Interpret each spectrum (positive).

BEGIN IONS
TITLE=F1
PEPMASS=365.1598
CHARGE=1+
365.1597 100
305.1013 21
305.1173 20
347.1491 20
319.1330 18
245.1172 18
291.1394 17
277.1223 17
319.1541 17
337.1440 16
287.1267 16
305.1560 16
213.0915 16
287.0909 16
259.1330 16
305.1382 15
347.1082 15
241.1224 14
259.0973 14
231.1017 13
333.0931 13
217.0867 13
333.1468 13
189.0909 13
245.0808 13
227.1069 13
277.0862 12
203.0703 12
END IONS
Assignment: Ion C19H25O7+, likely [M+H]+ of C19H24O7; structure open. Observed at 7.5 min.
Peak formulas, by exact mass: 365.1597 C19H25O7+ (precursor) | 347.1491 C19H23O6+ loss of H2O | 319.1541 C18H23O5+ loss of CH2O2 | 305.1382 C17H21O5+ loss of C2H4O2 | 277.0862 C18H13O3+ loss of CH12O4 | 259.1330 C16H19O3+ | 259.0973 C15H15O4+ | 245.1172 C15H17O3+ | 245.0808 C14H13O4+ | 241.1224 C16H17O2+ | 231.1017 C14H15O3+ | 227.1069 C15H15O2+ | 217.0867 C13H13O3+ | 213.0915 C14H13O2+ | 203.0703 C12H11O3+ | 189.0909 C12H13O2+

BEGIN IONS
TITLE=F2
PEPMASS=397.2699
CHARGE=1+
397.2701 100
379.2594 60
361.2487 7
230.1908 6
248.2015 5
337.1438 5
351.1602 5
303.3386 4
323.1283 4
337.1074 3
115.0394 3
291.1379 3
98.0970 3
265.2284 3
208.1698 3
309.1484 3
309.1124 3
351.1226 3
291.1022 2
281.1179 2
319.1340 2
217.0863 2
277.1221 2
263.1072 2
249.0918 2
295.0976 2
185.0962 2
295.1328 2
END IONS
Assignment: Neutral losses: H2O to 379.2594. Candidate ion formulas, none certain: C21H37N2O5+, score 0.89. Top candidate: [M+H]+ of C21H36N2O5. If C21H37N2O5+: peaks explained: 379.2594 C21H35N2O4+, 361.2487 C21H33N2O3+, 265.2284 C16H29N2O+, 248.2015 C16H26NO+, 230.1908 C16H24N+, 208.1698 C13H22NO+, 115.0394 C5H7O3+, 98.0970 C6H12N+. Observed at 7.6 min.

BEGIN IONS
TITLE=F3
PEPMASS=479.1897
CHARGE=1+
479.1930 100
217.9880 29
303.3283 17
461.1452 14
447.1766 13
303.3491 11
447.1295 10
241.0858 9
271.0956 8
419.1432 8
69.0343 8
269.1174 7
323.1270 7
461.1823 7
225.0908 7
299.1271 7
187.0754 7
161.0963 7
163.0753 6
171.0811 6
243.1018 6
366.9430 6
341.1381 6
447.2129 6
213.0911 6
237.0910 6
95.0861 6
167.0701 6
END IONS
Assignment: Neutral losses: H2O to 461.1823, C6H12O6 to 299.1271. Small ions: 95.0861 C7H11+, 69.0343 C4H5O+. Observed at 7.6 min.

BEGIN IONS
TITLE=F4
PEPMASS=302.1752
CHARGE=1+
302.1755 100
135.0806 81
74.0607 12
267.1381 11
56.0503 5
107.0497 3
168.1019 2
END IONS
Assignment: Tentatively 4-[2-[4-(3-amino-2-hydroxypropoxy)phenyl]propan-2-yl]phenol, CC(C)(c1ccc(O)cc1)c1ccc(OCC(O)CN)cc1 (C18H23NO3, [M+H]+). Observed at 7.6 min.
Possible structures (probability): 4-[2-[4-(3-amino-2-hydroxypropoxy)phenyl]propan-2-yl]phenol, CC(C)(c1ccc(O)cc1)c1ccc(OCC(O)CN)cc1 as [M+H]+: 0.60 | 4-[2-[4-(oxiran-2-ylmethoxy)phenyl]propan-2-yl]phenol, CC(C)(c1ccc(O)cc1)c1ccc(OCC2CO2)cc1 as [M+NH4]+: 0.03 | not listed: 0.37
Peak formulas, by exact mass: 302.1755 C18H24NO3+ (precursor) | 267.1381 C18H19O2+ loss of H2O + NH3 | 135.0806 C9H11O+ | 74.0607 C3H8NO+ | 56.0503 C3H6N+

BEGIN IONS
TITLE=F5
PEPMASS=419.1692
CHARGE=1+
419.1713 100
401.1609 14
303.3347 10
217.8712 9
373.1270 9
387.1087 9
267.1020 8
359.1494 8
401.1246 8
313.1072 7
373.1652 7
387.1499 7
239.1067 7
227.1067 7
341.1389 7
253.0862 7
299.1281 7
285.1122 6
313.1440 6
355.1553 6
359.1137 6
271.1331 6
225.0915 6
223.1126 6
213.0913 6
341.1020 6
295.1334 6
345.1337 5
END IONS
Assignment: Tentative composition C22H27O8+. Observed at 7.7 min.
Peak formulas, by exact mass: 419.1713 C22H27O8+ (precursor) | 401.1609 C22H25O7+ loss of H2O | 373.1652 C21H25O6+ loss of CH2O2 | 359.1494 C20H23O6+ loss of C2H4O2 | 359.1137 C19H19O7+ loss of C3H8O | 355.1553 C21H23O5+ loss of CH2O2 + H2O | 345.1337 C19H21O6+ loss of C3H6O2 | 341.1389 C20H21O5+ loss of C2H6O3 | 341.1020 C19H17O6+ loss of C3H10O2 | 313.1440 C19H21O4+ | 313.1072 C18H17O5+ | 299.1281 C18H19O4+ | 295.1334 C19H19O3+ | 285.1122 C17H17O4+ | 271.1331 C17H19O3+ | 267.1020 C17H15O3+ | 253.0862 C16H13O3+ | 239.1067 C16H15O2+ | 227.1067 C15H15O2+ | 225.0915 C15H13O2+ | 223.1126 C16H15O+ | 213.0913 C14H13O2+

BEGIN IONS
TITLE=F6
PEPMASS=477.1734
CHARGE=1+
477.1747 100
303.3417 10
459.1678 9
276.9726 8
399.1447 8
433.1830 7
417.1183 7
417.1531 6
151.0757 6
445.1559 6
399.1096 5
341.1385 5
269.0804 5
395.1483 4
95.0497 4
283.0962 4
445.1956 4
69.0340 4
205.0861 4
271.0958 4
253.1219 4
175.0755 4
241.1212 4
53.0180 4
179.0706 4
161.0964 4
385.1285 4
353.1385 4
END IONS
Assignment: Tentative composition C22H30NaO10+. Observed at 7.7 min.
Peak formulas, by exact mass: 477.1747 C22H30NaO10+ (precursor) | 433.1830 C21H30NaO8+ loss of CO2 | 417.1531 C20H26NaO8+ loss of C2H4O2 | 417.1183 C19H22NaO9+ loss of C3H8O | 283.0962 C15H16NaO4+ | 271.0958 C14H16NaO4+ | 269.0804 C14H14NaO4+ | 253.1219 C15H18NaO2+ | 241.1212 C14H18NaO2+ | 205.0861 C12H13O3+ | 179.0706 C10H11O3+ | 175.0755 C11H11O2+ | 161.0964 C11H13O+ | 151.0757 C9H11O2+ | 95.0497 C6H7O+ | 69.0340 C4H5O+

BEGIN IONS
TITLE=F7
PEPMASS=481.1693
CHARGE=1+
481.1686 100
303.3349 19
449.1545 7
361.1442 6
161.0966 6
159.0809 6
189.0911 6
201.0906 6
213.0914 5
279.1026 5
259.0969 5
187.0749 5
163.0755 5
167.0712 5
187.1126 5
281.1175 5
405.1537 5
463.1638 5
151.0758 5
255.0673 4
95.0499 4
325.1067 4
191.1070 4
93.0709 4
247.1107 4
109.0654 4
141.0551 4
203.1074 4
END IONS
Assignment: Small ions: 141.0551 C7H9O3+, 109.0654 C7H9O+, 95.0499 C6H7O+, 93.0709 C7H9+. Observed at 7.7 min.

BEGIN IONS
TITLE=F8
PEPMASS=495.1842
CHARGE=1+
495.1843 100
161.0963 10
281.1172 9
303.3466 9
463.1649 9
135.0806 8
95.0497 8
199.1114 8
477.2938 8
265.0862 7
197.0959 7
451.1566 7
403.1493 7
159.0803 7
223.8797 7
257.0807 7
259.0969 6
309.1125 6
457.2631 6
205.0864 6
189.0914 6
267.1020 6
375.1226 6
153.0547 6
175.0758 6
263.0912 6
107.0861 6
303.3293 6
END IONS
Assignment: Tentative composition C22H32NaO11+. This ion alone may not settle the call. Observed at 7.7 min.
Peak formulas, by exact mass: 495.1843 C22H32NaO11+ (precursor) | 309.1125 C19H17O4+ | 281.1172 C16H18NaO3+ | 267.1020 C17H15O3+ | 265.0862 C17H13O3+ | 259.0969 C15H15O4+ | 257.0807 C15H13O4+ | 205.0864 C12H13O3+ | 197.0959 C14H13O+ | 189.0914 C12H13O2+ | 175.0758 C11H11O2+ | 161.0963 C11H13O+ | 159.0803 C11H11O+ | 153.0547 C8H9O3+ | 135.0806 C9H11O+ | 107.0861 C8H11+ | 95.0497 C6H7O+

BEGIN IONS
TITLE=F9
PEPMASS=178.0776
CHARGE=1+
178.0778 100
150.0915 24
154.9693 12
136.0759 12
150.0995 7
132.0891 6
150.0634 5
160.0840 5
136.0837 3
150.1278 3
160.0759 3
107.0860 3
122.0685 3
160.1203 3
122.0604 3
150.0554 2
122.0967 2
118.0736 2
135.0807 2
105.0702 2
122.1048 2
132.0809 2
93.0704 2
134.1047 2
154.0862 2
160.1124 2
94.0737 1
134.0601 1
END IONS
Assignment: No confident match or formula. Observed at 7.7 min.

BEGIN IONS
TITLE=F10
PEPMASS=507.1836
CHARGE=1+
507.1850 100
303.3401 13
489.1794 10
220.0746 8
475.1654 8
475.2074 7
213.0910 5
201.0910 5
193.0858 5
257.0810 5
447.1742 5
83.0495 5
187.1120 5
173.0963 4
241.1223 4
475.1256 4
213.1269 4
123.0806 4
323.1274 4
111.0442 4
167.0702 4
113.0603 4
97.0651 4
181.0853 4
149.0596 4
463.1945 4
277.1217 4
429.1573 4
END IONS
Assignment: Tentative composition C23H32NaO11+. A better scan would help confirm this. Observed at 7.7 min.
Peak formulas, by exact mass: 507.1850 C23H32NaO11+ (precursor) | 463.1945 C22H32NaO9+ loss of CO2 | 429.1573 C23H25O8+ loss of H7NaO3 | 323.1274 C18H20NaO4+ | 277.1217 C17H18NaO2+ | 257.0810 C15H13O4+ | 241.1223 C16H17O2+ | 220.0746 C12H12O4+• | 213.0910 C14H13O2+ | 201.0910 C13H13O2+ | 193.0858 C11H13O3+ | 187.1120 C13H15O+ | 173.0963 C12H13O+ | 167.0702 C9H11O3+ | 149.0596 C9H9O2+ | 123.0806 C8H11O+ | 113.0603 C6H9O2+ | 111.0442 C6H7O2+ | 97.0651 C6H9O+ | 83.0495 C5H7O+

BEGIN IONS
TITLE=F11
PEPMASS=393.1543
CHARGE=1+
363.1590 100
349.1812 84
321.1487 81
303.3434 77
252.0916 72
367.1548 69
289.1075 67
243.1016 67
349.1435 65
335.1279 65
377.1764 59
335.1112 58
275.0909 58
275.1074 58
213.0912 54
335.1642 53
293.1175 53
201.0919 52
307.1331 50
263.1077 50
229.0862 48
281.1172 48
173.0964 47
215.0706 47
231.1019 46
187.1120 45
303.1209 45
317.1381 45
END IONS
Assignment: Tentative composition C20H25O8+. A better scan would help confirm this. Observed at 7.7 min.

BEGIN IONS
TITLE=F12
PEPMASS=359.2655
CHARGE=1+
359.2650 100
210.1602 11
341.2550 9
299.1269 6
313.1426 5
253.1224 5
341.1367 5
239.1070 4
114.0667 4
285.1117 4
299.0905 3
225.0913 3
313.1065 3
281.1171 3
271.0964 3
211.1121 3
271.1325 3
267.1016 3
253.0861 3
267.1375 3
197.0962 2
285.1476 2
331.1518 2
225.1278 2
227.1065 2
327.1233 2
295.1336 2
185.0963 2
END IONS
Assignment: Neutral losses: H2O to 341.2550. Small ions: 114.0667 C4H8N3O+. Observed at 7.8 min.

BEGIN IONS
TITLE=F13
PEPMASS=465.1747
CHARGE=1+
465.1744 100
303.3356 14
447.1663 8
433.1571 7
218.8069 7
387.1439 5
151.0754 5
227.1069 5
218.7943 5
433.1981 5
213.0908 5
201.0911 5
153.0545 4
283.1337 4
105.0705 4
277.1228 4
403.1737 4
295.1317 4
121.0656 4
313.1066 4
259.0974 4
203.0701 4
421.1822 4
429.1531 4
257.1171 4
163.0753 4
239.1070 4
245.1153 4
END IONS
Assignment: Neutral losses: H2O to 447.1663. Small ions: 121.0656 C8H9O+, 105.0705 C8H9+. Observed at 7.8 min.

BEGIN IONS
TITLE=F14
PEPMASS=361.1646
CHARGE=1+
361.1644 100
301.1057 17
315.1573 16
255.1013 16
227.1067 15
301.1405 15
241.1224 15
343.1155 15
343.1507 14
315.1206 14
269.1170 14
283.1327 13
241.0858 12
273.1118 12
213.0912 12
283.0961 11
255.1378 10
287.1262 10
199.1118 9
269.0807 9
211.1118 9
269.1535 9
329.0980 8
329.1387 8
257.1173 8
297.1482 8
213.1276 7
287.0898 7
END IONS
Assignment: Ion C20H25O6+, likely [M+H]+ of C20H24O6; structure open. A better scan would help confirm this. Observed at 7.8 min.
Peak formulas, by exact mass: 361.1644 C20H25O6+ (precursor) | 329.1387 C19H21O5+ loss of CH4O | 283.1327 C18H19O3+ loss of C2H6O3 | 269.1535 C18H21O2+ loss of C2H4O4 | 269.1170 C17H17O3+ loss of C3H8O3 | 257.1173 C16H17O3+ | 255.1378 C17H19O2+ | 241.1224 C16H17O2+ | 241.0858 C15H13O3+ | 227.1067 C15H15O2+ | 213.1276 C15H17O+ | 213.0912 C14H13O2+ | 211.1118 C15H15O+ | 199.1118 C14H15O+

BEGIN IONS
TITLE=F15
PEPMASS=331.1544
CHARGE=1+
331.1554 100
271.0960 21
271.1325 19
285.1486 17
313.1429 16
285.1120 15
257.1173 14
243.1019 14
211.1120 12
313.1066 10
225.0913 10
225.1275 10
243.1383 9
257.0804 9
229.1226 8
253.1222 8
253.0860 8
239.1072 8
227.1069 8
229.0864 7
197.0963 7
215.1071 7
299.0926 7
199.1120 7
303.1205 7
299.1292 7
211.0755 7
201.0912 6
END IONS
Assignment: Composition C19H23O5+; not identified further. Observed at 7.9 min.
Peak formulas, by exact mass: 331.1554 C19H23O5+ (precursor) | 299.1292 C18H19O4+ loss of CH4O | 285.1486 C18H21O3+ loss of CH2O2 | 285.1120 C17H17O4+ loss of C2H6O | 257.1173 C16H17O3+ loss of C3H6O2 | 253.1222 C17H17O2+ loss of C2H6O3 | 253.0860 C16H13O3+ loss of C3H10O2 | 243.1383 C16H19O2+ loss of C3H4O3 | 243.1019 C15H15O3+ loss of C4H8O2 | 239.1072 C16H15O2+ loss of C3H8O3 | 229.1226 C15H17O2+ | 229.0864 C14H13O3+ | 227.1069 C15H15O2+ | 225.1275 C16H17O+ | 225.0913 C15H13O2+ | 215.1071 C14H15O2+ | 211.1120 C15H15O+ | 211.0755 C14H11O2+ | 201.0912 C13H13O2+ | 199.1120 C14H15O+ | 197.0963 C14H13O+

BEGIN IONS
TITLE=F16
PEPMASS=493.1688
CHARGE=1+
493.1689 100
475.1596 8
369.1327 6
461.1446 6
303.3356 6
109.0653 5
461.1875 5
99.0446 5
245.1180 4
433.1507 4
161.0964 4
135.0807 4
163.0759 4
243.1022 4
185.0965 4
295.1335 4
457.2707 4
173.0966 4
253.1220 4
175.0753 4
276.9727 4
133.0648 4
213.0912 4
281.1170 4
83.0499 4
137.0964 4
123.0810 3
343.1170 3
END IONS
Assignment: Tentative composition C22H30NaO11+. Observed at 7.9 min.
Peak formulas, by exact mass: 493.1689 C22H30NaO11+ (precursor) | 475.1596 C22H28NaO10+ loss of H2O | 461.1446 C21H26NaO10+ loss of CH4O | 369.1327 C19H22NaO6+ | 343.1170 C17H20NaO6+ | 295.1335 C19H19O3+ | 281.1170 C16H18NaO3+ | 253.1220 C15H18NaO2+ | 245.1180 C15H17O3+ | 243.1022 C15H15O3+ | 213.0912 C14H13O2+ | 185.0965 C13H13O+ | 175.0753 C11H11O2+ | 173.0966 C12H13O+ | 163.0759 C10H11O2+ | 161.0964 C11H13O+ | 137.0964 C9H13O+ | 135.0807 C9H11O+ | 133.0648 C9H9O+ | 123.0810 C8H11O+ | 109.0653 C7H9O+ | 99.0446 C5H7O2+ | 83.0499 C5H7O+

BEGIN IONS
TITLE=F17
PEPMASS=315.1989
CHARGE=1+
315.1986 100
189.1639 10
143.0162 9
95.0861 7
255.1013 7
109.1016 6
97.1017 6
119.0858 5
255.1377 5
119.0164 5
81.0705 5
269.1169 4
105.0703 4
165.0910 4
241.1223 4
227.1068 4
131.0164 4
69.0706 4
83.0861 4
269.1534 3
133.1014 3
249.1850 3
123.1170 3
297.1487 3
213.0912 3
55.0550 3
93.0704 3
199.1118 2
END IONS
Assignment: Candidate ion formulas, none certain: C17H31O3S+, score 0.87. If C17H31O3S+: main product ions: 249.1850 C16H25O2+, 189.1639 C14H21+, 165.0910 C10H13O2+, 143.0162 C6H7O2S+, 133.1014 C10H13+, 131.0164 C5H7O2S+, 123.1170 C9H15+, 119.0858 C9H11+, 119.0164 C4H7O2S+, 109.1016 C8H13+, 105.0703 C8H9+, 97.1017 C7H13+, 95.0861 C7H11+, 93.0704 C7H9+, 83.0861 C6H11+, 81.0705 C6H9+, 69.0706 C5H9+, 55.0550 C4H7+. Observed at 7.9 min.

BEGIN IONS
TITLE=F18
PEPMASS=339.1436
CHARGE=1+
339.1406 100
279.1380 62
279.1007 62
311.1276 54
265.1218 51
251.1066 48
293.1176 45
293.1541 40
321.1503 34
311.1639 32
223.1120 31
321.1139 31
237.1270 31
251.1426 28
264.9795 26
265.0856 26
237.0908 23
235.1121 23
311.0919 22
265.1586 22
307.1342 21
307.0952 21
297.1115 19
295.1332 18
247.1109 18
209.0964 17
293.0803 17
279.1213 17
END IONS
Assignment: Composition C17H23O7+; not identified further. This ion alone may not settle the call. Observed at 7.9 min.

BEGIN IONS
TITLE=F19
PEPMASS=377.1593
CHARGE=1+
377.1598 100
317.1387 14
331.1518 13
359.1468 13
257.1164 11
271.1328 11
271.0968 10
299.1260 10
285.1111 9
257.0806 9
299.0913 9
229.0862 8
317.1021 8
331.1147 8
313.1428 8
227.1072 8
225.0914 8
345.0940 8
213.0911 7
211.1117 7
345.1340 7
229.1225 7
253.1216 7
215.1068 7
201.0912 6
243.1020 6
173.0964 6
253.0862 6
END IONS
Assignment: Ion C20H25O7+, likely [M+H]+ of C20H24O7; structure open. Observed at 7.9 min.
Peak formulas, by exact mass: 377.1598 C20H25O7+ (precursor) | 345.1340 C19H21O6+ loss of CH4O | 317.1387 C18H21O5+ loss of C2H4O2 | 317.1021 C17H17O6+ loss of C3H8O | 299.0913 C17H15O5+ loss of C3H10O2 | 271.1328 C17H19O3+ | 271.0968 C16H15O4+ | 257.0806 C15H13O4+ | 243.1020 C15H15O3+ | 229.1225 C15H17O2+ | 229.0862 C14H13O3+ | 227.1072 C15H15O2+ | 225.0914 C15H13O2+ | 215.1068 C14H15O2+ | 213.0911 C14H13O2+ | 211.1117 C15H15O+ | 201.0912 C13H13O2+ | 173.0964 C12H13O+

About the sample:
Listed for the study as a whole: Synechococcus, environmental samples
Instrument: Orbitrap QExactive HF
Preparation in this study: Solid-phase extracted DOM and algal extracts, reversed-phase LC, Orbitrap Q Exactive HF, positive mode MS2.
Material: marine DOM
Dataset: DOM Interlab-LCMS 2021 - lab15
